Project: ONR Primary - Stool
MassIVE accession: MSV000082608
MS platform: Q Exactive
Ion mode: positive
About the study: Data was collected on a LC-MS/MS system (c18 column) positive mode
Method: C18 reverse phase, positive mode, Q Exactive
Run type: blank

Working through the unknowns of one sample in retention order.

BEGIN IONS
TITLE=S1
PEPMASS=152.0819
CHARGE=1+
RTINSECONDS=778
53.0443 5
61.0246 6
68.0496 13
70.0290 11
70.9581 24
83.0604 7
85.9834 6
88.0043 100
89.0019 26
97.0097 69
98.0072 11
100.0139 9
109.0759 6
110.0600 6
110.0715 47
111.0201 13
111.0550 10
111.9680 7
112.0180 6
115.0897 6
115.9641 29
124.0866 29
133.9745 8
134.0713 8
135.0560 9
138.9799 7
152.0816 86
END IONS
Ion formula probably C7H10N3O+.

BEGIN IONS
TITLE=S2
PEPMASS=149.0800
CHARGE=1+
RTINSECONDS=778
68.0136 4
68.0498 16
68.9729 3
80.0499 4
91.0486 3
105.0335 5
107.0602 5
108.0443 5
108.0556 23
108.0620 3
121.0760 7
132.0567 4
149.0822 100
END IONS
Not annotated.

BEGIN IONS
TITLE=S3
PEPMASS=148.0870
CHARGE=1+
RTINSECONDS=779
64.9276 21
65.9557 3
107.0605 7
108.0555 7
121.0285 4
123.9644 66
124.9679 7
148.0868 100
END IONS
Ion C8H10N3+, likely [M+H]+ of C8H9N3; structure open.

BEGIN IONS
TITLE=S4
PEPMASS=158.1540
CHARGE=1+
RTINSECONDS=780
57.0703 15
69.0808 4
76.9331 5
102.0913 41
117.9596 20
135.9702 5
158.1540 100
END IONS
Ion C9H20NO+, likely [M+H]+ of C9H19NO; structure open.
Annotated peaks: 57.0703 C4H9+; 102.0913 C5H12NO+ (loss of C4H8); 158.1540 precursor

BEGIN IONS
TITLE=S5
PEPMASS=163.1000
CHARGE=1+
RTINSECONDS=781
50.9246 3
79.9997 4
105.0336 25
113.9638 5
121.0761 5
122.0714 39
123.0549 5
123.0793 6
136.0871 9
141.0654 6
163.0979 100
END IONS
Ion formula probably C8H11N4+.
Annotated peaks: 121.0761 C7H9N2+ (loss of CH2N2); 122.0714 C6H8N3+ (loss of C2H3N); 123.0793 C6H9N3+•; 136.0871 C7H10N3+ (loss of HCN); 163.0979 precursor

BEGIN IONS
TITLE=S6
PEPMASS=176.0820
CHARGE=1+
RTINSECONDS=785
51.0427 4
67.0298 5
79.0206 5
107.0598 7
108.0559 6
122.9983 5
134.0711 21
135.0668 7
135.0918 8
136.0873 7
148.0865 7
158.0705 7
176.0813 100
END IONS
Ion C9H10N3O+, likely [M+H]+ of C9H9N3O; structure open.
Annotated peaks: 67.0298 C3H3N2+; 107.0598 C6H7N2+ (loss of C3H3NO); 108.0559 C5H6N3+ (loss of C4H4O); 134.0711 C7H8N3+ (loss of C2H2O); 135.0668 C8H9NO+•; 148.0865 C8H10N3+ (loss of CO); 158.0705 C9H8N3+ (loss of H2O); 176.0813 precursor

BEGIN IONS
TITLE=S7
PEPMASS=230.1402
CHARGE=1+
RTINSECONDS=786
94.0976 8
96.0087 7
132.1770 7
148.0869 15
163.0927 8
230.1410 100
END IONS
Ion formula probably C12H16N5+. Another ion of the same compound would help confirm this.

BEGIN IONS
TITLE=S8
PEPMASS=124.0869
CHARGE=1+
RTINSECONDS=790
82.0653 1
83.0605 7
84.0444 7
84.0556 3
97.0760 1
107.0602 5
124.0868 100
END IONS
The ion is C6H10N3+. Likely class: Diazines.
Annotated peaks: 82.0653 C5H8N+ (loss of CH2N2); 83.0605 C4H7N2+ (loss of C2H3N); 84.0556 C3H6N3+ (loss of C3H4); 97.0760 C5H9N2+ (loss of HCN); 107.0602 C6H7N2+ (loss of NH3); 124.0868 precursor

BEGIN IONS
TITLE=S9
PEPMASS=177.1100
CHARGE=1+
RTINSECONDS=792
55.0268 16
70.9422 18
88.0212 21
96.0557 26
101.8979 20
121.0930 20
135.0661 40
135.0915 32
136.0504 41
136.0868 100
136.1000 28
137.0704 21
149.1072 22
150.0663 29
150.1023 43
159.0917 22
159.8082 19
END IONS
Not annotated.

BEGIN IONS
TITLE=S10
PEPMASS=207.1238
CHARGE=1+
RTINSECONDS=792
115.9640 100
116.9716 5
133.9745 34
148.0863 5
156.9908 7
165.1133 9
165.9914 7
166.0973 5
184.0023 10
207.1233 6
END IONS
The ion is C10H15N4O+. Another ion of the same compound would help confirm this. Some main peaks are unassigned, so the spectrum may be mixed.

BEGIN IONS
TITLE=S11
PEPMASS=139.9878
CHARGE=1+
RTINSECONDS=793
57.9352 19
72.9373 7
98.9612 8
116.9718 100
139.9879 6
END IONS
Reads as inorganic or metal-containing ion. A better scan would help confirm this.

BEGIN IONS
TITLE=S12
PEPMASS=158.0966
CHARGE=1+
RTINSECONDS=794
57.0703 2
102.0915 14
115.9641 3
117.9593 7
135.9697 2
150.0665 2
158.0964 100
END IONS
No confident match or formula.

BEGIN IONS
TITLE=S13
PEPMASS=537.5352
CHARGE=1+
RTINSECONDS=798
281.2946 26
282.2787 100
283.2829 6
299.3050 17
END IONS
Tentatively N-[2-(hexadecanoylamino)ethyl]hexadecanamide, CCCCCCCCCCCCCCCC(=O)NCCNC(=O)CCCCCCCCCCCCCCC or a related isomer (C34H68N2O2, [M+H]+). Likely class: Fatty Acyls.
Structure candidates for C34H68N2O2 [M+H]+, most likely first: N-[2-(hexadecanoylamino)ethyl]hexadecanamide, CCCCCCCCCCCCCCCC(=O)NCCNC(=O)CCCCCCCCCCCCCCC 0.40; something else 0.60
Annotated peaks: 281.2946 C18H37N2+; 282.2787 C18H36NO+; 299.3050 C18H39N2O+

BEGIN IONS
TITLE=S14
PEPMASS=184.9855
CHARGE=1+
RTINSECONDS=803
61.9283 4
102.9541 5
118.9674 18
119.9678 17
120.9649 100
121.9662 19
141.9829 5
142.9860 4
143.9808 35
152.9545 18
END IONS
Reads as inorganic or metal-containing ion.

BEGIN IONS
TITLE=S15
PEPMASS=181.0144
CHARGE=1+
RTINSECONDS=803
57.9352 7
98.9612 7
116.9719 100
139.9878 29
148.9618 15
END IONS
Reads as inorganic or metal-containing ion.
